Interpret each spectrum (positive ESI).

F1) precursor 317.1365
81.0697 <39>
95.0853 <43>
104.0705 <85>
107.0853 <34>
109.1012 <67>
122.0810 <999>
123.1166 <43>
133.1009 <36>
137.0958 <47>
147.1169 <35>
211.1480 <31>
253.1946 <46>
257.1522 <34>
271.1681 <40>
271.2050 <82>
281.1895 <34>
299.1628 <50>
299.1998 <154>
Tentative composition C18H21O5+. This spectrum alone may not be enough to confirm it. Some main peaks are unassigned, so the spectrum may be mixed. Retention 1089 s.

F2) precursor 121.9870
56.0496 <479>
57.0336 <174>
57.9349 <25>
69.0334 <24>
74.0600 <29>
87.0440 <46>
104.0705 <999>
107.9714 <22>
Likely inorganic or metal-containing ion. This scan alone may not settle the call. Retention 1090 s.

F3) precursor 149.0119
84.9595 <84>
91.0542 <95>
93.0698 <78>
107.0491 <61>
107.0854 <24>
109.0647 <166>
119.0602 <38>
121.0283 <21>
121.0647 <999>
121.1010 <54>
No confident formula. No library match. Retention 1090 s.

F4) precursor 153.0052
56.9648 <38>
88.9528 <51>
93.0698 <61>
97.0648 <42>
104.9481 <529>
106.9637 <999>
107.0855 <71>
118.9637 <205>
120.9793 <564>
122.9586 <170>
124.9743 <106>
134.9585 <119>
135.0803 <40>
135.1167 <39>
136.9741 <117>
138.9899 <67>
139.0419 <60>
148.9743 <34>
Likely inorganic or metal-containing ion. Retention 1091 s.

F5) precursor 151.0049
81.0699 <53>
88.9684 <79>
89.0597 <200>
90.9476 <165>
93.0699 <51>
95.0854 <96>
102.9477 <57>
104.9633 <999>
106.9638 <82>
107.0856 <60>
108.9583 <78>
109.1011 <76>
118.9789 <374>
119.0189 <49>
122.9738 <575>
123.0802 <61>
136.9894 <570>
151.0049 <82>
Likely inorganic or metal-containing ion. Retention 1091 s.

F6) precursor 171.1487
57.0700 <82> [C4H9+ loss of C5H10N2O]
69.0698 <30> [C5H9+ loss of C4H10N2O]
72.0443 <148> [C3H6NO+ loss of C6H13N]
73.0283 <37>
83.0854 <52> [C6H11+ loss of C3H8N2O]
87.0441 <31>
89.0709 <449> [C3H9N2O+ loss of C6H10]
101.0596 <17>
107.8929 <17>
110.9567 <31>
129.0697 <17>
138.8506 <19>
143.0854 <71>
143.0910 <15>
153.0906 <20>
156.0932 <50>
157.0175 <41>
171.1489 <999> [precursor]
Tentatively 3-Cyclohexyl-1,1-dimethylurea, CN(C)C(=O)NC1CCCCC1 or a related isomer (C9H18N2O, [M+H]+). Retention 1091 s.
Possible structures for C9H18N2O [M+H]+ (probability): 3-Cyclohexyl-1,1-dimethylurea, CN(C)C(=O)NC1CCCCC1 32% | none of these 68%

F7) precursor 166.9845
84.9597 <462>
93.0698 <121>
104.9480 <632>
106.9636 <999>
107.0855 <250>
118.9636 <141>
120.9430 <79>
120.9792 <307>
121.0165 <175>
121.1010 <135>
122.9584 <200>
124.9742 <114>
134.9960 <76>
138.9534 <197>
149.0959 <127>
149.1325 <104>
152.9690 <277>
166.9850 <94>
Probably not a sample metabolite as such: nickel adduct ion, NiC3H9O4+. Retention 1093 s.

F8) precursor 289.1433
90.9765 <276>
93.0696 <152> [C7H9+ loss of C10H12O4]
95.0854 <206> [C7H11+ loss of C10H10O4]
107.0490 <285> [C7H7O+ loss of C10H14O3]
109.1009 <227> [C8H13+ loss of C9H8O4]
120.9564 <644>
135.0805 <153> [C9H11O+ loss of C8H10O3]
159.1170 <183> [C12H15+ loss of C5H6O4]
187.1116 <273> [C13H15O+ loss of C4H6O3]
215.1430 <168> [C15H19O+ loss of C2H2O3]
229.1586 <198>
229.1943 <182>
243.1370 <212> [C16H19O2+ loss of CH2O2]
243.1737 <320>
271.1686 <999>
271.2046 <432>
275.0694 <371>
289.1410 <503> [precursor]
Tentative composition C17H21O4+. This scan alone may not settle the call. Retention 1094 s.

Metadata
Acquired on: Q Exactive HF
Preparation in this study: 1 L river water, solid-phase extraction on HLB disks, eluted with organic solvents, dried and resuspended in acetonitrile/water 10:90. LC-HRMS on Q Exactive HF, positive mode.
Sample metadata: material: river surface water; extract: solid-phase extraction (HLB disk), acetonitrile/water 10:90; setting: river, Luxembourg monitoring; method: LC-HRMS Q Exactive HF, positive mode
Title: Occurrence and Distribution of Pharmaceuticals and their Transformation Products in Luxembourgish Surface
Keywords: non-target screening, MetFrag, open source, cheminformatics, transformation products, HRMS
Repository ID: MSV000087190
